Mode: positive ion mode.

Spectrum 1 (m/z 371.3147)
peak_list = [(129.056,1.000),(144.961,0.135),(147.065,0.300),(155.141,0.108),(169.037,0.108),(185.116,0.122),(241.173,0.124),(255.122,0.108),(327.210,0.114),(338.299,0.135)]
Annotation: Tentative composition C22H43O4+. Elutes at 588 s.

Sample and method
Source: Mus musculus
Instrument: maXis 4G
Study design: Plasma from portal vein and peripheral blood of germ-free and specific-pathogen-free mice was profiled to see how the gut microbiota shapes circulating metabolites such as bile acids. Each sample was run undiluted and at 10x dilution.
Extract: methanol
Setting: specific-pathogen-free
Dose: 10x dilution
Material: peripheral blood plasma
Title: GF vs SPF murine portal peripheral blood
